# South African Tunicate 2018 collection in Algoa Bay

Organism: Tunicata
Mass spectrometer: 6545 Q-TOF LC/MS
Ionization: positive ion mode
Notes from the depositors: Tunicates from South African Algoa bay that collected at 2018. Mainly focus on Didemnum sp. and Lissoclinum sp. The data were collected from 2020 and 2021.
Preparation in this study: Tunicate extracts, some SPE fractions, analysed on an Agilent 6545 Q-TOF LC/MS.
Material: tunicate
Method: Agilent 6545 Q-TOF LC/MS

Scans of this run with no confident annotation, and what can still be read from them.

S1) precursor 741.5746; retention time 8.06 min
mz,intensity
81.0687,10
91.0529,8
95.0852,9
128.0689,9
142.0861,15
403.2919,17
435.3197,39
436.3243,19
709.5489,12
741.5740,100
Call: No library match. No formula scored well. Small ions: 142.0861 C7H12NO2+, 95.0852 C7H11+, 81.0687 C6H9+.

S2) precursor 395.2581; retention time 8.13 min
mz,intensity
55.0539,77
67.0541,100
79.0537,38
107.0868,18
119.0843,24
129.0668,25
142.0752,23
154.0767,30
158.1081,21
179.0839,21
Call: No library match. No formula scored well. Small ions: 119.0843 C9H11+, 79.0537 C6H7+, 67.0541 C5H7+, 55.0539 C4H7+.

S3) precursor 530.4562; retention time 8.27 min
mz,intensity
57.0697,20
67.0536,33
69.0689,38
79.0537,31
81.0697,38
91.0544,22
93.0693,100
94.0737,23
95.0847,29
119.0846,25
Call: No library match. Tentative formulas, best first: C34H60NO3+ 0.84. The first would be C34H59NO3 as [M+H]+. If C34H60NO3+: main product ions: 119.0846 C9H11+, 95.0847 C7H11+, 93.0693 C7H9+, 91.0544 C7H7+, 81.0697 C6H9+, 79.0537 C6H7+, 69.0689 C5H9+, 67.0536 C5H7+, 57.0697 C4H9+.

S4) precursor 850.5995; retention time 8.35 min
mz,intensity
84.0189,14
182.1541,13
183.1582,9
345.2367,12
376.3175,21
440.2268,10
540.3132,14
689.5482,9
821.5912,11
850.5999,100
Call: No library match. No formula scored well.

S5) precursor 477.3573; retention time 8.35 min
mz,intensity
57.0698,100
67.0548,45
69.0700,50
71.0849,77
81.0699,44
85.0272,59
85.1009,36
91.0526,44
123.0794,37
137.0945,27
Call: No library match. No formula scored well. Small ions: 85.1009 C6H13+, 85.0272 C4H5O2+, 81.0699 C6H9+, 71.0849 C5H11+, 69.0700 C5H9+, 67.0548 C5H7+, 57.0698 C4H9+.

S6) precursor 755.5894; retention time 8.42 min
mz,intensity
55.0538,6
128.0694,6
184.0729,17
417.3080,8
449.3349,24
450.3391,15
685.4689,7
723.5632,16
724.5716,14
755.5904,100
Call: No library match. No formula scored well. Mass differences fit CH4O to 723.5632. Small ions: 55.0538 C4H7+.

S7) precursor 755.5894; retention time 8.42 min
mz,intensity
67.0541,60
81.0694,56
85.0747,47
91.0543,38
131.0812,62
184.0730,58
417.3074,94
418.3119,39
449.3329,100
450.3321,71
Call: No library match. Tentative formulas, best first: C41H79N4O8+ 0.08. Small ions: 131.0812 C5H11N2O2+, 91.0543 C7H7+, 81.0694 C6H9+, 67.0541 C5H7+. Possible markers: 91.0543 (benzyl or tropylium).

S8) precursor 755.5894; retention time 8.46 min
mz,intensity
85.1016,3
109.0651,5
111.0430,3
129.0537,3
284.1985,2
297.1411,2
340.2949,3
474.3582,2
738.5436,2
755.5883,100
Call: Tentative composition C39H84N2O9P+. This ion alone may not settle the call.

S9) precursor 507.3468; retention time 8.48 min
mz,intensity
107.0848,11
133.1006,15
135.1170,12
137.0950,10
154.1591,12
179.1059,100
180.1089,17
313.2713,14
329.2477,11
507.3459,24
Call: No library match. Tentative formulas, best first: C25H51N2O6S+ 0.17. Small ions: 154.1591 C10H20N+, 135.1170 C10H15+, 133.1006 C10H13+, 107.0848 C8H11+.

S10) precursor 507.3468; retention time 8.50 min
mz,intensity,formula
81.0698,31,C6H9+
95.0844,29,C7H11+
133.1023,17,
154.1572,26,
179.1060,100,C11H15O2+
180.1095,21,
254.2861,26,
313.2777,16,
491.3699,14,
507.3458,41,C33H47O4+ precursor
Call: Tentative composition C33H47O4+. Estimated probability 0.60.

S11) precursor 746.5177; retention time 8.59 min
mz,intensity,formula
112.0129,3,
113.0206,2,C3H6NaO3+
121.1003,2,C9H13+
142.0834,2,C5H13NNaO2+
185.0417,2,C6H10NaO5+
320.2551,8,C18H35NNaO2+
321.2590,3,
492.2959,1,C27H42NO7+
584.4663,1,C37H62NO4+
746.5179,100,C41H73NNaO9+ precursor
Call: Tentatively the lipid HexCer 35:4;O3 (C41H73NO9, [M+Na]+). Estimated probability 0.58.

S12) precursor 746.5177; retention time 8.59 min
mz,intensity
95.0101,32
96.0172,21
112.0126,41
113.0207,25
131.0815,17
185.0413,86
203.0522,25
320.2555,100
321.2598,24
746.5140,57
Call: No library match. No formula scored well.

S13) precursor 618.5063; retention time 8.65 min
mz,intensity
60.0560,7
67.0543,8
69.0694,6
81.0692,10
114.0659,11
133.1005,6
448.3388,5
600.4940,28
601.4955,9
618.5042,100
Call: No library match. Tentative formulas, best first: C33H68N3O7+ 0.09. Mass differences fit H2O to 600.4940. Small ions: 133.1005 C10H13+, 81.0692 C6H9+, 69.0694 C5H9+, 67.0543 C5H7+.

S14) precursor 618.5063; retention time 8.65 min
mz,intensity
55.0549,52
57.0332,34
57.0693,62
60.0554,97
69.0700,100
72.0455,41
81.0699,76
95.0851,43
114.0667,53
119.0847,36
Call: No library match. No formula scored well. Small ions: 119.0847 C9H11+, 95.0851 C7H11+, 81.0699 C6H9+, 69.0700 C5H9+, 57.0693 C4H9+, 57.0332 C3H5O+, 55.0549 C4H7+.

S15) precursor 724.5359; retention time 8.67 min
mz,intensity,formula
163.1475,45,C12H19+
241.1943,46,C18H25+
259.2055,70,C18H27O+
526.4592,27,C35H60NO2+
544.4725,100,C35H62NO3+
545.4752,66,C32H65O6+
562.4834,59,C35H64NO4+
706.5240,45,C41H72NO8+ loss of H2O
707.5270,36,C41H73NO8+•
724.5358,77,C41H74NO9+ precursor
Call: Probably HexCer 35:4;O3, C41H73NO9, as [M+H]+. Estimated probability 0.76.

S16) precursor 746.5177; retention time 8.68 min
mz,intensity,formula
334.2724,1,C21H36NO2+
712.4813,1,
746.5185,100,C41H73NNaO9+ precursor
Call: Probably HexCer 35:4;O3, C41H73NO9, as [M+Na]+. This ion alone may not settle the call. Estimated probability 0.71.

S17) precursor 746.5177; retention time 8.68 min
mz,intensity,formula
81.0686,1,C6H9+
95.0092,1,C3H4NaO2+
112.0119,2,
157.0460,1,C5H10NaO4+
202.0436,2,
334.2725,7,C21H36NO2+
335.2751,2,
478.2753,2,
711.4750,1,
746.5179,100,C41H73NNaO9+ precursor
Call: Tentative composition C41H73NNaO9+. Estimated probability 0.60.
Candidates for C41H73NO9 [M+Na]+, with the chance of each: CCCCCCCCCCCCCCC(O)C(O)C(COC1OC(CO)C(O)C(O)C1O)NC(=O)CCCCCCCCCCc1ccccc1 (0.14); none of these (0.86)

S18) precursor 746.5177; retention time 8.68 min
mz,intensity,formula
66.0072,23,
96.0178,25,
112.0118,30,
113.0198,43,C3H6NaO3+
185.0417,71,C6H10NaO5+
334.2717,100,
335.2728,25,
478.2762,28,
566.3651,23,
746.5137,61,C41H73NNaO9+ precursor
Call: Probably HexCer 35:4;O3, C41H73NO9, as [M+Na]+. This ion alone may not settle the call. Estimated probability 0.71.

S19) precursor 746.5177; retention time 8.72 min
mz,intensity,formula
55.0536,74,C4H7+
67.0539,69,C5H7+
79.0539,65,C6H7+
83.0485,48,C5H7O+
95.0845,68,C7H11+
112.0129,43,
113.0201,51,C3H6NaO3+
119.0850,92,C9H11+
143.0836,44,
334.2698,100,C19H37NNaO2+
Call: Tentatively the lipid HexCer 35:4;O3 (C41H73NO9, [M+Na]+). This ion alone may not settle the call. Estimated probability 0.66.

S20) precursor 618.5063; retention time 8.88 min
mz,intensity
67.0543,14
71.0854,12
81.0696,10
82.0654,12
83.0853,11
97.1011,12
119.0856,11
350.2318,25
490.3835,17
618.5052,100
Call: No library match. No formula scored well. Small ions: 119.0856 C9H11+, 97.1011 C7H13+, 83.0853 C6H11+, 82.0654 C5H8N+, 81.0696 C6H9+, 71.0854 C5H11+, 67.0543 C5H7+.

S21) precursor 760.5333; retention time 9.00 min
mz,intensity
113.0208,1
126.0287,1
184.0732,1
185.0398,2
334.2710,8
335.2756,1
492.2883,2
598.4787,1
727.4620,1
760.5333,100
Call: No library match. No formula scored well. Mass differences fit C6H10O5 to 598.4787.

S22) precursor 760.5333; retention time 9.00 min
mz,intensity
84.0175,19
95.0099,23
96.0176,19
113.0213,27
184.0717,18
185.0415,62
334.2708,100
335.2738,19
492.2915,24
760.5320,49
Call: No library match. No formula scored well.

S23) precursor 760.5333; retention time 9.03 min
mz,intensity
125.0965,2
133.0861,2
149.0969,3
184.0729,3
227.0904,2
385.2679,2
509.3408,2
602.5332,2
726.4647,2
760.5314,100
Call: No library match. No formula scored well. Small ions: 133.0861 C6H13O3+. Possible markers: 133.0861 (polyethylene glycol unit).

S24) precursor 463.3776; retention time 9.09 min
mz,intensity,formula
57.0697,100,C4H9+
67.0545,28,C5H7+
69.0700,41,C5H9+
71.0858,54,C5H11+
79.0543,35,C6H7+
81.0687,27,C6H9+
85.1013,70,C6H13+
91.0548,24,C7H7+
98.0588,24,
149.0211,24,
Call: Tentative composition C29H51O4+. Estimated probability 0.58.

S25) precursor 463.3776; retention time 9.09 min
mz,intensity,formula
55.0549,66,C4H7+
57.0326,56,C3H5O+
57.0701,100,C4H9+
67.0539,52,C5H7+
68.0488,29,
71.0847,65,C5H11+
79.0540,53,C6H7+
82.0648,31,
95.0842,34,C7H11+
97.0969,30,
Call: Tentative composition C29H51O4+. A better scan would help confirm this. Estimated probability 0.82.

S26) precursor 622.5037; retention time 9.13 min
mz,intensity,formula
314.3048,9,C19H40NO2+
350.2325,100,C20H32NO4+
351.2357,15,
383.2615,9,
572.4674,13,C36H62NO4+ loss of CH6O2
573.4647,14,
590.4780,61,C36H64NO5+ loss of CH4O
591.4818,37,C36H65NO5+•
592.4830,12,
606.5078,10,
Call: Tentative composition C37H68NO6+. Estimated probability 0.51.

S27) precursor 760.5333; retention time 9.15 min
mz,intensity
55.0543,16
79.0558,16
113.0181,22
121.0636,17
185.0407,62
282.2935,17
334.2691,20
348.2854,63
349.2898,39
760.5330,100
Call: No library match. No formula scored well. Small ions: 55.0543 C4H7+.

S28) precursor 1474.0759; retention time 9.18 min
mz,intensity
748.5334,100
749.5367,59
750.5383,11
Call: Tentative composition C82H150N2NaO18+. This ion alone may not settle the call. Some main peaks are unassigned, so the spectrum may be mixed.

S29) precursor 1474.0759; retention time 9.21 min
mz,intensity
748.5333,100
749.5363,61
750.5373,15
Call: Tentative composition C82H150N2NaO18+. This ion alone may not settle the call. Some main peaks are unassigned, so the spectrum may be mixed.

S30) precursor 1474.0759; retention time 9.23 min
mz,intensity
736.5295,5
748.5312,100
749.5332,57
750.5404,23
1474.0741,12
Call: Tentative composition C82H150N2NaO18+. This ion alone may not settle the call. Some main peaks are unassigned, so the spectrum may be mixed.

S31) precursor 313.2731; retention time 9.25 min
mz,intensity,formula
55.0544,19,C4H7+
57.0330,33,C3H5O+
57.0699,100,C4H9+
58.0728,8,
60.0796,10,
91.0548,10,C7H7+
93.0693,11,C7H9+
95.0840,13,
109.0994,10,
178.0778,13,
Call: Ion formula C19H37O3+; adduct and structure open. Estimated probability 0.98.

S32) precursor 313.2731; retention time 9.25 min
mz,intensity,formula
57.0345,24,
57.0693,100,C4H9+
67.0544,46,C5H7+
79.0527,12,
91.0545,45,C7H7+
103.0516,36,
118.0380,24,
128.0627,16,
130.0748,22,
153.0706,13,
Call: Ion formula C19H37O3+; adduct and structure open. Estimated probability 0.95.

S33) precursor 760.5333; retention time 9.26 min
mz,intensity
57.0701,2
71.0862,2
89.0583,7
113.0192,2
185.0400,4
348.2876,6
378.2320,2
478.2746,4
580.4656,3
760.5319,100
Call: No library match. No formula scored well. Mass differences fit C6H12O6 to 580.4656. Small ions: 57.0701 C4H9+.

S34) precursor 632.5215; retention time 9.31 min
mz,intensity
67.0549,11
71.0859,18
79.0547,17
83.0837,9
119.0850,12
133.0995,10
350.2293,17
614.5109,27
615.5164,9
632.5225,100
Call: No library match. No formula scored well. Mass differences fit H2O to 614.5109. Small ions: 119.0850 C9H11+, 79.0547 C6H7+, 71.0859 C5H11+.
